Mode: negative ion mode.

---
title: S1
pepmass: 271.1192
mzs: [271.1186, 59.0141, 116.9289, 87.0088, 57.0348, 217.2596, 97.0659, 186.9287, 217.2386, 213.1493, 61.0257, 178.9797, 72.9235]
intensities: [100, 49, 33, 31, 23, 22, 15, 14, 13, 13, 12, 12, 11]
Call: Tentative composition C13H19O6-. The spectrum may be mixed. Retention time: 768 s. CE 28.

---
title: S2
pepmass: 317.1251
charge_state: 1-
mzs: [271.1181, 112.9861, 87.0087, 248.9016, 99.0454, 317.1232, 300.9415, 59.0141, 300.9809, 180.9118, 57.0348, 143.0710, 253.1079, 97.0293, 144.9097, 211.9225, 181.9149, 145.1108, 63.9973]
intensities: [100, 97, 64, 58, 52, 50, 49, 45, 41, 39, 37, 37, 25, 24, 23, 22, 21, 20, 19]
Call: Tentative composition C14H21O8-. This ion alone may not settle the call. The spectrum may be mixed. Retention time: 780 s. CE 28.

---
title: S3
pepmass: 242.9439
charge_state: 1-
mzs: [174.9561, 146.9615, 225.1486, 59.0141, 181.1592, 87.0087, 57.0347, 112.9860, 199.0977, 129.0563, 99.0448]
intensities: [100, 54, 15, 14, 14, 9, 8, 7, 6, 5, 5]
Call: Small ions: 87.0087 C3H3O3-, 59.0141 C2H3O2-. The spectrum may be mixed. Retention time: 791 s. CE 28.

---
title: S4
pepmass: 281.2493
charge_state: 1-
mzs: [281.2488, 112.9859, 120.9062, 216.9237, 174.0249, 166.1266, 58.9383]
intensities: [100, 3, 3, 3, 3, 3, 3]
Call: Tentative composition C18H33O2-. Retention time: 801 s. CE 28.

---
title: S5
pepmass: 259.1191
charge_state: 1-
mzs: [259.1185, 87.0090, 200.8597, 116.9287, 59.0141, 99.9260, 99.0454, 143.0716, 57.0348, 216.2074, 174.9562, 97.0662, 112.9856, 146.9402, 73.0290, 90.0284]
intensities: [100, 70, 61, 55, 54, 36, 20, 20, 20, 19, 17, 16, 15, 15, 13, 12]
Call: Ion formula C12H19O6-; adduct and structure open. Retention time: 802 s. CE 28.

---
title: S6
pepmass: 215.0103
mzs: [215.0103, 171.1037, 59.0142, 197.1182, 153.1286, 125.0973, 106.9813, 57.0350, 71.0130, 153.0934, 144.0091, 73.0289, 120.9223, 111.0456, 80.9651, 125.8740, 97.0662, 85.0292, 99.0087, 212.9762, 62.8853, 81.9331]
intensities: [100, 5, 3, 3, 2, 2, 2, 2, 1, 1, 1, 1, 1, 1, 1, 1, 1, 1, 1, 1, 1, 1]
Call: Tentative composition C10H3N2O4-. This spectrum alone may not be enough to confirm it. The spectrum may be mixed. Retention time: 804 s. CE 28.

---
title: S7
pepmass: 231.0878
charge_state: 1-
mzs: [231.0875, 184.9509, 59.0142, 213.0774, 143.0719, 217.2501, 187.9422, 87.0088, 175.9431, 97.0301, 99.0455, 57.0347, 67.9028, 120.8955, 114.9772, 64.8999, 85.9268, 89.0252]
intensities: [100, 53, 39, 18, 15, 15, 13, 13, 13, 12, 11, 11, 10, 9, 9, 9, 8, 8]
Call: Ion formula C10H15O6-; adduct and structure open. This scan alone may not settle the call. Retention time: 845 s. CE 28.

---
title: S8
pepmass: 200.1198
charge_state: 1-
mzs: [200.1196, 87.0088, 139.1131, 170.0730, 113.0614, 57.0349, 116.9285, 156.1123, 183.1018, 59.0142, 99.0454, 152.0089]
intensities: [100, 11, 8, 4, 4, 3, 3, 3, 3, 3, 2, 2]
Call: Small ions: 139.1131 C9H15O-. Retention time: 849 s. CE 28.

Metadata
Source: Mus musculus
Mass spectrometer: Thermo Q Exactive HF hybrid Orbitrap
Preparation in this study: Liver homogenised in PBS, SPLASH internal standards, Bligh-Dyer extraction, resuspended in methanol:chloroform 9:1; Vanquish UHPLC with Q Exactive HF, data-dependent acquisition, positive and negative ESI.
Material: liver
Medium: standard chow diet
Data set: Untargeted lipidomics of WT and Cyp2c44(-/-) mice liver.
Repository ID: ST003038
